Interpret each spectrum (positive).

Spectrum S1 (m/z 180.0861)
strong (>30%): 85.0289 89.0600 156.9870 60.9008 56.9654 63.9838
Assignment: Ion formula probably C6H14NO5+. The spectrum may be mixed. RT = 955 s Energy setting: 35.

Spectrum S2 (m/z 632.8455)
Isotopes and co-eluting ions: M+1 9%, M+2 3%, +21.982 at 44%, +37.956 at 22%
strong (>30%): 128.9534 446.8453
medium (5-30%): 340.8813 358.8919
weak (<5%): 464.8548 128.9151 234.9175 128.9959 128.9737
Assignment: Reads as inorganic or metal-containing ion. (p = 0.80). RT = 1006 s Energy setting: 35.

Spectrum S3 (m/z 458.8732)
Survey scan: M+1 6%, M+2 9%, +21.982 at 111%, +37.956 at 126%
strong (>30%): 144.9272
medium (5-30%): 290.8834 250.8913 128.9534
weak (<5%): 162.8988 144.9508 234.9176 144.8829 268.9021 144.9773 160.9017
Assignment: Reads as inorganic or metal-containing ion. (p = 0.80). RT = 1016 s Energy setting: 35.

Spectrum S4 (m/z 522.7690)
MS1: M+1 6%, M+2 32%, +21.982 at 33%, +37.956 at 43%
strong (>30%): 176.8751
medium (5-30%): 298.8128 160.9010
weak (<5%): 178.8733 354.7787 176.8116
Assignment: Reads as inorganic or metal-containing ion. (p = 0.80). RT = 1032 s Energy setting: 35.

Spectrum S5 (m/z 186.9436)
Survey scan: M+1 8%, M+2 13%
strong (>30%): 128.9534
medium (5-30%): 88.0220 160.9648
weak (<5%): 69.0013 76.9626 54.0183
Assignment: Reads as inorganic or metal-containing ion. (p = 0.80). RT = 1139 s Energy setting: 35.

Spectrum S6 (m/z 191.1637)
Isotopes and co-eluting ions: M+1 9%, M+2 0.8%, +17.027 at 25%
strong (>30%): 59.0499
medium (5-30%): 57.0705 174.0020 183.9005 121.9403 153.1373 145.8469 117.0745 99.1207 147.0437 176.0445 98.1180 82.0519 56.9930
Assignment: C10H23O3+; most likely C10H22O3 as [M+H]+. No structure assigned. A better scan would help confirm this. (p = 0.86). RT = 1312 s Energy setting: 35.
Peak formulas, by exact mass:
- 57.0705 = C4H9+
- 59.0499 = C3H7O+

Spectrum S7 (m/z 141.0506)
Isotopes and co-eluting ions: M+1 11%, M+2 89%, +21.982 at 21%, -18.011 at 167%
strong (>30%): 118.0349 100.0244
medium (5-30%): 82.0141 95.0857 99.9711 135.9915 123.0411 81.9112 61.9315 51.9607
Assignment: Probably not a sample metabolite as such: magnesium adduct ion, MgC4H9N2O2+. (p = 0.76). RT = 1357 s Energy setting: 35.

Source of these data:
Sample origin: Mus musculus
MS platform: Thermo Q Exactive Orbitrap
Study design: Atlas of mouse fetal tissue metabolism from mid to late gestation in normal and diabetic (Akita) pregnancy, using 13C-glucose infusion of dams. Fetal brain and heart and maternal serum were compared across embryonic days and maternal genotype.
Sample: treatment: 13C-glucose infusion of dam for 3 hours; material: maternal serum; time: embryonic day 10; health: diabetic pregnancy (hyperglycemic); genotype: Akita diabetic dam
Project: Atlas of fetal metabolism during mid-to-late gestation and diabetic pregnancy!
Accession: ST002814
